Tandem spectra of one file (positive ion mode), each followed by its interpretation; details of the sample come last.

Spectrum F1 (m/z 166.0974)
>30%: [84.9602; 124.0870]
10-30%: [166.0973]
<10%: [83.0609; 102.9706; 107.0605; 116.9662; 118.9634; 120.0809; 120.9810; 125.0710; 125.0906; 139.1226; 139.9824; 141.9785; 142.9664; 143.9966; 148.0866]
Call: Likely formula C8H11N3O ([M+H]+, ion C8H12N3O+). Confidence 0.86. Observed at 483 s.
Peak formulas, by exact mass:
  166.0973: C8H12N3O+ precursor
  148.0866: C8H10N3+ (loss of H2O)
  125.0710: C6H9N2O+ (loss of C2H3N)
  124.0870: C6H10N3+ (loss of C2H2O)
Possible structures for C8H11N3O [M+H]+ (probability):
  N-(2,4-diaminophenyl)acetamide, CC(=O)Nc1ccc(N)cc1N (0.08)
  CC(=O)Nc1cnc(C)nc1C (in silico) (0.05)
  N-(2,5-dimethylpyrimidin-4-yl)acetamide, CC(=O)Nc1nc(C)ncc1C (in silico) (0.03)
  not listed (0.84)

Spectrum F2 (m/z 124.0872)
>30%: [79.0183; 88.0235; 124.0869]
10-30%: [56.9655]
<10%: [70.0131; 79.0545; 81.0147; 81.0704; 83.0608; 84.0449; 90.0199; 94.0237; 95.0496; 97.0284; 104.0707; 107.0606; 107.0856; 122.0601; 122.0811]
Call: Composition C6H10N3+; not identified further. Possibly formed in the source. Much of the strong signal is not assigned to this ion. Observed at 629 s.

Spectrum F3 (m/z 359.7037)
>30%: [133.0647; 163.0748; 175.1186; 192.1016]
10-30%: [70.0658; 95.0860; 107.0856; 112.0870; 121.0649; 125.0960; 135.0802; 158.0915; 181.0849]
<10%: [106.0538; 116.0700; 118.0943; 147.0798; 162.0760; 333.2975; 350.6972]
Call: Fragments with one fitting formula: 121.0649 C8H9O+, 112.0870 C5H10N3+, 107.0856 C8H11+, 95.0860 C7H11+, 70.0658 C4H8N+. Possible markers: 70.0658 (proline immonium). No formula scored well. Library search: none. Observed at 653 s.

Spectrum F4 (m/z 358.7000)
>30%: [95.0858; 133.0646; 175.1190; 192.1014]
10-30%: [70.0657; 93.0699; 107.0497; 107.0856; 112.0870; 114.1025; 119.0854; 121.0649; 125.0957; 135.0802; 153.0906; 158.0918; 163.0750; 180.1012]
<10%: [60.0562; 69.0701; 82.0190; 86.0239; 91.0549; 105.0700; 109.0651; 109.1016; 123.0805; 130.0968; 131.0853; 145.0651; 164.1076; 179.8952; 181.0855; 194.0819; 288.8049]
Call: Fragments with one fitting formula: 131.0853 C10H11+, 121.0649 C8H9O+, 119.0854 C9H11+, 114.1025 C5H12N3+, 112.0870 C5H10N3+, 109.1016 C8H13+, 109.0651 C7H9O+, 107.0856 C8H11+, 107.0497 C7H7O+, 105.0700 C8H9+, 95.0858 C7H11+, 93.0699 C7H9+, 91.0549 C7H7+, 86.0239 C3H4NO2+, 70.0657 C4H8N+, 69.0701 C5H9+. Possible markers: 70.0657 (proline immonium). No formula scored well. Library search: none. Observed at 658 s.

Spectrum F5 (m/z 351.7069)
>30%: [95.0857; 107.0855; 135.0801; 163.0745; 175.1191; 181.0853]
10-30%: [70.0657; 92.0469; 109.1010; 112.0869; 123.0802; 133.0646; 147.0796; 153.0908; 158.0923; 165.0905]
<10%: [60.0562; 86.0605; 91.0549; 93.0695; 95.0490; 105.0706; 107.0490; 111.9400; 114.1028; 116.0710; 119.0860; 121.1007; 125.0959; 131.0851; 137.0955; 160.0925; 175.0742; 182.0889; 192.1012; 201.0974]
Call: Fragments with one fitting formula: 131.0851 C10H11+, 119.0860 C9H11+, 116.0710 C5H10NO2+, 114.1028 C5H12N3+, 112.0869 C5H10N3+, 109.1010 C8H13+, 107.0855 C8H11+, 105.0706 C8H9+, 95.0857 C7H11+, 93.0695 C7H9+, 91.0549 C7H7+, 86.0605 C4H8NO+, 70.0657 C4H8N+. Possible markers: 70.0657 (proline immonium). No formula scored well. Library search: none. Observed at 663 s.

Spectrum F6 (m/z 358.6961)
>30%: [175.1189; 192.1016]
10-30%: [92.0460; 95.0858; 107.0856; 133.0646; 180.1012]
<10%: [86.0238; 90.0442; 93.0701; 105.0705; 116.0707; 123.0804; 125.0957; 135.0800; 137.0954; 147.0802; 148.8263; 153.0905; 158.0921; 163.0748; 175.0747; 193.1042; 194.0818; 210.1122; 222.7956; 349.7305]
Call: Fragments with one fitting formula: 158.0921 C6H12N3O2+, 116.0707 C5H10NO2+, 107.0856 C8H11+, 105.0705 C8H9+, 95.0858 C7H11+, 93.0701 C7H9+, 86.0238 C3H4NO2+. No formula scored well. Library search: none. Observed at 669 s.

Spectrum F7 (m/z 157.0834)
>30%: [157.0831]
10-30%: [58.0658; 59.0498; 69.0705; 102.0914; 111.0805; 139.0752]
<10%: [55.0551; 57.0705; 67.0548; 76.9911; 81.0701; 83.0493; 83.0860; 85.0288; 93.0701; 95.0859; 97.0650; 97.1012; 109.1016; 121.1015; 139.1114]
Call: Best ion formula, uncertain: C6H14NaO3+. The call may need more than this one scan. Observed at 853 s.

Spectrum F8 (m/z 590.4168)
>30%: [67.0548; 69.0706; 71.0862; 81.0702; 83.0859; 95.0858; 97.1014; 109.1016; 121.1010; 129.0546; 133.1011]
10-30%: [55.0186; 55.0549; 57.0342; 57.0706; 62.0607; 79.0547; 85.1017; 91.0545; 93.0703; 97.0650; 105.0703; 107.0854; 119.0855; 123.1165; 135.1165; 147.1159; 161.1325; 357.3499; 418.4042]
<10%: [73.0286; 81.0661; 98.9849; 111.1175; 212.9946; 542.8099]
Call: Likely formula C31H60NO7P ([M+H]+, ion C31H61NO7P+). Likely class: Glycerophospholipids. Confidence 0.87. Observed at 978 s.
Peak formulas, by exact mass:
  418.4042: C28H52NO+
  212.9946: C8H6O5P+
  161.1325: C12H17+
  135.1165: C10H15+
  133.1011: C10H13+
  129.0546: C6H9O3+
  123.1165: C9H15+
  121.1010: C9H13+
  119.0855: C9H11+
  111.1175: C8H15+
  109.1016: C8H13+
  107.0854: C8H11+
  105.0703: C8H9+
  98.9849: H4O4P+
  97.1014: C7H13+
  97.0650: C6H9O+
  95.0858: C7H11+
  93.0703: C7H9+
  91.0545: C7H7+
  85.1017: C6H13+
  83.0859: C6H11+
  81.0702: C6H9+
  79.0547: C6H7+
  73.0286: C3H5O2+
  71.0862: C5H11+
  69.0706: C5H9+
  67.0548: C5H7+
  62.0607: C2H8NO+
  57.0706: C4H9+
  57.0342: C3H5O+
  55.0549: C4H7+
  55.0186: C3H3O+

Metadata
Instrument: Q Exactive
Preparation in this study: Purified compounds analysed on a Q Exactive mass spectrometer.
This injection: run type: standard; method: Q Exactive
Dataset: Theonella swinhoei standards
Accession: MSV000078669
